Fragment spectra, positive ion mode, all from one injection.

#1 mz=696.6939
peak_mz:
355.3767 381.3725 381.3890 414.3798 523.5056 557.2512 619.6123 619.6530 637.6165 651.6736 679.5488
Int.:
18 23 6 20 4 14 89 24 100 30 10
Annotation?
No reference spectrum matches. No formula scored well. Neutral losses: CH3NO to 651.6736, C3H9N to 637.6165. Eluted at 13.1 min.

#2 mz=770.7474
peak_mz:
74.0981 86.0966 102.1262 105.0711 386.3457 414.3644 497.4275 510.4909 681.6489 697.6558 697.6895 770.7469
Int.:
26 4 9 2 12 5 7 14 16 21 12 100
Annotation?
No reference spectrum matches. No formula scored well. By mass alone: 86.0966 C5H12N+, 74.0981 C4H12N+. Often a marker: 86.0966 (leucine or isoleucine immonium); isomers are possible. Eluted at 13.1 min.

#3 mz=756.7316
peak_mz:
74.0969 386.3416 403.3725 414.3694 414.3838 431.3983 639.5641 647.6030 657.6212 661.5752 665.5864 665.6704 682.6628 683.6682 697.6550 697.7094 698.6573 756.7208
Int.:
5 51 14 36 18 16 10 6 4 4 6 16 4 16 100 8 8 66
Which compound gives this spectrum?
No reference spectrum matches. No formula scored well. Neutral losses: C3H9N to 697.6550, C3H9NO2 to 665.6704. Eluted at 13.1 min.

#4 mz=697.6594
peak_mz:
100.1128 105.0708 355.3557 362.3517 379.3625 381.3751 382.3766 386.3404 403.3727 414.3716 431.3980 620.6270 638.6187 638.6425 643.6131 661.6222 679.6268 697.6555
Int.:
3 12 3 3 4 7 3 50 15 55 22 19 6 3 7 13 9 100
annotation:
[C6H14N+] [C8H9+] [C23H47O2+] - - [C25H49O2+] - [C26H44NO+] [C26H47N2O+] [C28H48NO+] [C28H51N2O+] - [C44H80NO+ (C2H5NO lost)] - [C42H79N2O2+ (C4H6 lost)] - - [precursor]
What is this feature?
C46H85N2O2+; most likely C46H84N2O2 as [M+H]+. No structure assigned. Eluted at 13.1 min.
Chance of each structure for C46H84N2O2 [M+H]+: 16% CCCCCCCCCCCCCCCCCCCC(=O)NCc1cccc(CNC(=O)CCCCCCCCCCCCCCCCC)c1 (in silico); 84% not listed

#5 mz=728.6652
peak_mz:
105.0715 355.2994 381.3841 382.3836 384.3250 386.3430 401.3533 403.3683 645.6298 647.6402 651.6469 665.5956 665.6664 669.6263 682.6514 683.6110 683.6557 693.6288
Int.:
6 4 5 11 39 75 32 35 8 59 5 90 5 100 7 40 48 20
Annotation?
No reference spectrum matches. No formula scored well. Neutral losses: H2O + NH3 to 693.6288, C2H7N to 683.6110. Eluted at 13.2 min.

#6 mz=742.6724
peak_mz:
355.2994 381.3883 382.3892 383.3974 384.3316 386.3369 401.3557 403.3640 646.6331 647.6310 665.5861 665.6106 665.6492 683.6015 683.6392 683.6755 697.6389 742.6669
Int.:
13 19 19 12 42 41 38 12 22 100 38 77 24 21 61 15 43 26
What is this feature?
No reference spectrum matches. No formula scored well. Neutral losses: C3H9N to 683.6015. Eluted at 13.3 min.

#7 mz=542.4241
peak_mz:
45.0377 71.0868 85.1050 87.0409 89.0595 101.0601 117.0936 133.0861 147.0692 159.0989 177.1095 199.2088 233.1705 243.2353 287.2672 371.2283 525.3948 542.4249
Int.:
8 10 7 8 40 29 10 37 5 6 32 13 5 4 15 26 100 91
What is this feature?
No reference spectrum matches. No formula scored well. Neutral losses: NH3 to 525.3948. By mass alone: 89.0595 C4H9O2+, 71.0868 C5H11+. Often a marker: 89.0595 (polyethylene glycol unit); isomers are possible. Eluted at 13.3 min.

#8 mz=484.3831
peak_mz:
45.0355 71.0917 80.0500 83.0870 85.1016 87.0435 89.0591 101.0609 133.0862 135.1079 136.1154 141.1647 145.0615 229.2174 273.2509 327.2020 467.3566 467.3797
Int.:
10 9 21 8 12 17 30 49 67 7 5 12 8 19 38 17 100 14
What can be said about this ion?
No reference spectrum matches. No formula scored well. Neutral losses: NH3 to 467.3566. By mass alone: 141.1647 C10H21+, 89.0591 C4H9O2+, 87.0435 C4H7O2+, 85.1016 C6H13+, 83.0870 C6H11+, 80.0500 C5H6N+. Often a marker: 89.0591 (polyethylene glycol unit); isomers are possible. Eluted at 13.5 min.

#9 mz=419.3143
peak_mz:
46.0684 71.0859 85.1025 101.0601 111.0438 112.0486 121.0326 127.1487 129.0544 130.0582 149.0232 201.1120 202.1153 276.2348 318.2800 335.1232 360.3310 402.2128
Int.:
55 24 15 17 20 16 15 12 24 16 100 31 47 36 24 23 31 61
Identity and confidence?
Ion formula probably C26H43O4+. Eluted at 13.5 min.

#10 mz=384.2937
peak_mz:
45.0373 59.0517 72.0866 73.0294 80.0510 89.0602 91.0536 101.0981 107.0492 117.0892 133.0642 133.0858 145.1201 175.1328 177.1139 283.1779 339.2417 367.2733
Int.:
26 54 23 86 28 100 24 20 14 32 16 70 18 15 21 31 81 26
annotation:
- - - [C3H5O2+] - [C4H9O2+] [C7H7+] - [C7H7O+] - [C9H9O+] [C6H13O3+] - [C9H19O3+] [C8H17O4+] [C12H27O7+] - -
Best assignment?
Ion formula probably C18H42NO7+. Likely class: Organooxygen compounds. Eluted at 13.8 min.

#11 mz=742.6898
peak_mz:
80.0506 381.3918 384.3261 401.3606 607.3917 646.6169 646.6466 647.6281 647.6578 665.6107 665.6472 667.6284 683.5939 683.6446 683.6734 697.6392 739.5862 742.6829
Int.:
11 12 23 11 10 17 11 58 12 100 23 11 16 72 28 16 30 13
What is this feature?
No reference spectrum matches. No formula scored well. By mass alone: 80.0506 C5H6N+. Eluted at 13.8 min.

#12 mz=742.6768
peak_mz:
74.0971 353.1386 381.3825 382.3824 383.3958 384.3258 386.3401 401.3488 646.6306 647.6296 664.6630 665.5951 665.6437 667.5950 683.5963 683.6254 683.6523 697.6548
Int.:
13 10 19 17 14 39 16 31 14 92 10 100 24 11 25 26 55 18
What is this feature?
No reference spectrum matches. No formula scored well. Neutral losses: CH3NO to 697.6548. By mass alone: 74.0971 C4H12N+. Eluted at 13.8 min.

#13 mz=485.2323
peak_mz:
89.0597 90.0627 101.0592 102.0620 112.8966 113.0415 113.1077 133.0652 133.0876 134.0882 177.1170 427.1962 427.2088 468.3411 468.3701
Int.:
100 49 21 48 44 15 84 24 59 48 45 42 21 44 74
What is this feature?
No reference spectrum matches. No formula scored well. By mass alone: 113.1077 C6H13N2+, 89.0597 C4H9O2+. Often a marker: 89.0597 (polyethylene glycol unit); isomers are possible. Eluted at 14.1 min.

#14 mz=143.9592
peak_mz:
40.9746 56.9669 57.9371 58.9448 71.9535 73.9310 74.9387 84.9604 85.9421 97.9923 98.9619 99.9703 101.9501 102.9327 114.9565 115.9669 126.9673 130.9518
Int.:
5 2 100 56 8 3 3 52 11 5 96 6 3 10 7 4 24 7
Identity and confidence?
Likely inorganic or metal-containing ion. Eluted at 14.1 min.

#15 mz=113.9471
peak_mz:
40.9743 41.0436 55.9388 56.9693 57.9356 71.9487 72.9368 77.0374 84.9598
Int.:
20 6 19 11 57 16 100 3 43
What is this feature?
Likely inorganic or metal-containing ion. Eluted at 14.2 min.

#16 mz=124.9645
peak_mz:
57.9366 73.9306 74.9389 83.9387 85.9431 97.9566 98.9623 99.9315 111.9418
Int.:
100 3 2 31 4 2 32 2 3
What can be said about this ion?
Likely inorganic or metal-containing ion. Eluted at 14.2 min.

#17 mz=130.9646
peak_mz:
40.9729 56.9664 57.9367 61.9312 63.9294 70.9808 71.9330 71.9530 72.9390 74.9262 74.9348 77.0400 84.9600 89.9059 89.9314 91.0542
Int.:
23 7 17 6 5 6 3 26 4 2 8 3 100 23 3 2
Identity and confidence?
Likely inorganic or metal-containing ion. Eluted at 14.2 min.

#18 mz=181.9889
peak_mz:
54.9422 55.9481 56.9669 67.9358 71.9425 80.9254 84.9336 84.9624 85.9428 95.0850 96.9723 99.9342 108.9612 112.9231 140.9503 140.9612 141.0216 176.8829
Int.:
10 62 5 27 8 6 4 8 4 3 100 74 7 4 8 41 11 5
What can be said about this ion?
Likely inorganic or metal-containing ion. Eluted at 14.2 min.

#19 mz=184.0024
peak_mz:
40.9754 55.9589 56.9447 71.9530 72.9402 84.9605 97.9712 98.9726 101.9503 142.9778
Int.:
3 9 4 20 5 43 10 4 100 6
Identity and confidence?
Likely inorganic or metal-containing ion. Eluted at 14.2 min.

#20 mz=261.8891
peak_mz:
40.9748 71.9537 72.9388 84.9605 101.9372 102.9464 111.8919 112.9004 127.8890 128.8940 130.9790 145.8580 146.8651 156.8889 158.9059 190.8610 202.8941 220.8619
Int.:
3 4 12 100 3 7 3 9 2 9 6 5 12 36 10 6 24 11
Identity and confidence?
Likely inorganic or metal-containing ion. Eluted at 14.2 min.

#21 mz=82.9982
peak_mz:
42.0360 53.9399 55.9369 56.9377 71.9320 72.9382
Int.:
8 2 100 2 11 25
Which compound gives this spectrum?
Likely inorganic or metal-containing ion. Eluted at 14.2 min.

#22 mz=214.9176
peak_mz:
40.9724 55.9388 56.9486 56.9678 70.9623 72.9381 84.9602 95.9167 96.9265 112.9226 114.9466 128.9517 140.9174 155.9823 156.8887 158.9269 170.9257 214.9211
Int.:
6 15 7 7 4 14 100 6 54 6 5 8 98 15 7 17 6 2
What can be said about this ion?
Likely inorganic or metal-containing ion. Eluted at 14.3 min.

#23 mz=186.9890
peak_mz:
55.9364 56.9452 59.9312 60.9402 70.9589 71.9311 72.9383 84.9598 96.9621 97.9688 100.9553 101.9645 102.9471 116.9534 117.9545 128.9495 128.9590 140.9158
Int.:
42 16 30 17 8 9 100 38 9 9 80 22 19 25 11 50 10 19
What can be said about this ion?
Likely inorganic or metal-containing ion. Eluted at 14.3 min.

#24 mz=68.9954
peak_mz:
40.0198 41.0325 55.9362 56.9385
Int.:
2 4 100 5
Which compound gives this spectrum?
Likely inorganic or metal-containing ion. This scan alone may not settle the call. Eluted at 14.3 min.

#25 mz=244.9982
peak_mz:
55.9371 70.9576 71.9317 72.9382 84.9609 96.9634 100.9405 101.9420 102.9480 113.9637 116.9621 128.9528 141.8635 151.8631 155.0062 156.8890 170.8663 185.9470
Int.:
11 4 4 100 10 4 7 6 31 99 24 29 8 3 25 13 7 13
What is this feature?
Likely metal adduct ion. Eluted at 14.3 min.

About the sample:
Source given for the study: unidentified soil organisms
Instrument: TripleTOF 5600
Material: soil
Method: positive mode, TripleTOF 5600
Dataset: Nitrogen deposition soil samples
Accession: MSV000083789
